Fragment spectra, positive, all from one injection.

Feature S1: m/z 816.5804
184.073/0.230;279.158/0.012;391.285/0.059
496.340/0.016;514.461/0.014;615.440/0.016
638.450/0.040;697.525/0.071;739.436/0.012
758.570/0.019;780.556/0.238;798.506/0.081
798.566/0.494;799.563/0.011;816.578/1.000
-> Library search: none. No confident formula. Losses from the precursor: H2O to 798.566, 2 H2O to 780.556. Eluted at 311 s.

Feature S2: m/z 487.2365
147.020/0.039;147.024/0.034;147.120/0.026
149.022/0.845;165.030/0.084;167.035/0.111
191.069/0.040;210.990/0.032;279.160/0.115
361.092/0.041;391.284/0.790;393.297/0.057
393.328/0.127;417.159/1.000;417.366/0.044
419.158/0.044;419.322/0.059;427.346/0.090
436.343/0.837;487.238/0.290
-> Tentative composition C24H41O6P2+. A better scan would help confirm this. Eluted at 312 s.

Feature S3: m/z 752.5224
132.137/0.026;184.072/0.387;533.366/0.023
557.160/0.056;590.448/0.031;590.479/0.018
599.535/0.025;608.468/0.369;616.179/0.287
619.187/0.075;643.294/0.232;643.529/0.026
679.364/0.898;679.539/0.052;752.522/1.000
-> Tentative composition C42H75NO8P+. Eluted at 313 s.

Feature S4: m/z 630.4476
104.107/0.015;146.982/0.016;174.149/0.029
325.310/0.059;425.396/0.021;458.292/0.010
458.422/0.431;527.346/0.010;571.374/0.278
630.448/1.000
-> Ion C32H66NNaO7P+, likely [M+Na]+ of C32H66NO7P; structure open. Class: Glycerophospholipids. Confidence 0.79. Eluted at 315 s.
Peaks: 630.448 = C32H66NNaO7P+ (precursor) | 571.374 = C29H57NaO7P+ (loss of C3H9N) | 458.422 = C27H56NO4+ | 425.396 = C27H53O3+ | 325.310 = C21H41O2+ | 174.149 = C9H20NO2+

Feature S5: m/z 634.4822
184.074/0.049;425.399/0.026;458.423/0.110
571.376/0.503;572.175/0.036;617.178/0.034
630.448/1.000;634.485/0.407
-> Tentative composition C34H69NO7P+. Some main peaks are unassigned, so the spectrum may be mixed. Eluted at 316 s.

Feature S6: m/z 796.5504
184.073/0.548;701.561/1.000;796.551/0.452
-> Tentative composition C44H79NO9P+. A better scan would help confirm this. Eluted at 316 s.

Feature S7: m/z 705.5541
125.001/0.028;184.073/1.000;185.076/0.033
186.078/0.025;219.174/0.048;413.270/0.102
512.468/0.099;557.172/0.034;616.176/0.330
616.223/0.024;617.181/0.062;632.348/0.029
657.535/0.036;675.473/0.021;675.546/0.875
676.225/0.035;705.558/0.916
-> Tentative composition C38H78N2O7P+. Confidence 0.83. Eluted at 318 s.
Peaks: 705.558 = C38H78N2O7P+ (precursor) | 675.546 = C37H76N2O6P+ (loss of CH2O) | 512.468 = C31H62NO4+ | 413.270 = C19H42O7P+ | 219.174 = C15H23O+ | 184.073 = C5H15NO4P+

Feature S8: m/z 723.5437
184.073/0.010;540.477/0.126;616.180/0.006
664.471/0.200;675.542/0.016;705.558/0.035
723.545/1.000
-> Ion C39H77N2NaO6P+, likely [M+Na]+ of C39H77N2O6P; structure open. Class: Sphingolipids. Confidence 0.83. Eluted at 318 s.
Peaks: 723.545 = C39H77N2NaO6P+ (precursor) | 664.471 = C36H68NNaO6P+ (loss of C3H9N)

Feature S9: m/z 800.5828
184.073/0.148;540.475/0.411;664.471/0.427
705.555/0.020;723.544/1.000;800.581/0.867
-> Tentative composition C44H83NO9P+. A better scan would help confirm this. Eluted at 318 s.

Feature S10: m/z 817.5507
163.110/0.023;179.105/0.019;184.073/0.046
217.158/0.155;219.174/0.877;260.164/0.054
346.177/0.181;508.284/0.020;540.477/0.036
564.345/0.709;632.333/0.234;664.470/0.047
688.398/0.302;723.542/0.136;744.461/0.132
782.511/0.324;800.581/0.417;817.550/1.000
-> Ion C48H73N4O7+, likely [M+NH4]+ of C48H69N3O7; structure open. Class: Benzene and substituted derivatives. Confidence 0.73. Eluted at 318 s.
Peaks: 817.550 = C48H73N4O7+ (precursor) | 782.511 = C48H68N3O6+ (loss of H2O + NH3) | 744.461 = C44H62N3O7+ (loss of C4H11N) | 688.398 = C40H54N3O7+ | 632.333 = C36H46N3O7+ | 564.345 = C33H46N3O5+ | 260.164 = C16H22NO2+ | 219.174 = C15H23O+ | 217.158 = C15H21O+ | 184.073 = C7H10N3O3+
Possible structures for C48H69N3O7 [M+NH4]+ (probability): CC(C)(C)c1cc(Cn2c(=O)n(Cc3cc(C(C)(C)C)c(O)c(C(C)(C)C)c3)c(=O)n(C(O)c3cc(C(C)(C)C)c(O)c(C(C)(C)C)c3)c2=O)cc(C(C)(C)C)c1O (in silico) 0.12 | CC(C)(C)c1cc(Cn2c(=O)n(Cc3cc(C(C)(C)C)c(O)c(C(C)(C)C)c3)c(=O)n(Cc3cc(C(C)(C)C)c(O)c(C(C)(C)CO)c3)c2=O)cc(C(C)(C)C)c1O (in silico) 0.04 | other 0.84

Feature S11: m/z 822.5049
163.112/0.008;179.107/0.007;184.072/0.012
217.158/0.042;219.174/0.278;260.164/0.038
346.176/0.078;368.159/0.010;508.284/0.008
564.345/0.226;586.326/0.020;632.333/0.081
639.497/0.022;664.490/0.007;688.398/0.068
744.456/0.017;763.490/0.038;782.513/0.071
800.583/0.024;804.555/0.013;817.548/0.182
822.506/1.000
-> Tentative composition C48H69N3NaO7+. Confidence 0.61. Eluted at 318 s.
Peaks: 822.506 = C48H69N3NaO7+ (precursor) | 744.456 = C42H63N3NaO7+ (loss of C6H6) | 219.174 = C15H23O+
Possible structures for C48H69N3O7 [M+Na]+ (probability): CC(C)(C)c1cc(Cn2c(=O)n(Cc3cc(C(C)(C)C)c(O)c(C(C)(C)C)c3)c(=O)n(C(O)c3cc(C(C)(C)C)c(O)c(C(C)(C)C)c3)c2=O)cc(C(C)(C)C)c1O (in silico) 0.05 | CC(C)(C)c1cc(Cn2c(=O)n(Cc3cc(C(C)(C)C)c(O)c(C(C)(C)C)c3)c(=O)n(Cc3cc(C(C)(C)C)c(O)c(C(C)(C)CO)c3)c2=O)cc(C(C)(C)C)c1O (in silico) 0.05 | CC(C)(C)c1cc(Cn2c(=O)n(Cc3cc(C(C)(C)C)c(O)c(C(C)(C)C)c3)c(=O)n(Cc3cc(C(C)(C)C)c(O)c(C(C)(C)C)c3O)c2=O)cc(C(C)(C)C)c1O (in silico) 0.03 | other 0.87

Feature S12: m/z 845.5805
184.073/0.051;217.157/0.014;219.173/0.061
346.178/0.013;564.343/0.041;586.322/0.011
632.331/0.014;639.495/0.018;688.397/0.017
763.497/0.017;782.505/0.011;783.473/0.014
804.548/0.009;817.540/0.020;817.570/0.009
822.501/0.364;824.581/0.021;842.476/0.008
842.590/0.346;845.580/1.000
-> Tentative composition C48H82N2O8P+. A better scan would help confirm this. Eluted at 319 s.

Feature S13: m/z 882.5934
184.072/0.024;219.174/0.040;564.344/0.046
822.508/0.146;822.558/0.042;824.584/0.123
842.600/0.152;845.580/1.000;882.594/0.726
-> Tentative composition C46H85NNaO13+. Another ion of the same compound would help confirm this. Eluted at 319 s.

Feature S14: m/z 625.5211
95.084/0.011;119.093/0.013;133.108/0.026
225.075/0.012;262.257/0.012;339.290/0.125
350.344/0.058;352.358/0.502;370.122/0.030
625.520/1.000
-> Likely siloxane background ion. A better scan would help confirm this. Confidence 0.93. Eluted at 320 s.

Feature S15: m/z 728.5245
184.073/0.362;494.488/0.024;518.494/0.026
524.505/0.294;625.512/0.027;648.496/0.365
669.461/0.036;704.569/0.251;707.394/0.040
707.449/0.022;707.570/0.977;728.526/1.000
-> Tentative composition C40H75NO8P+. A better scan would help confirm this. Eluted at 321 s.

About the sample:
Sample origin: Mus musculus
Sample: material: plasma; time: 10 months; treatment: maternal Western high-fat diet, no BPA
Title: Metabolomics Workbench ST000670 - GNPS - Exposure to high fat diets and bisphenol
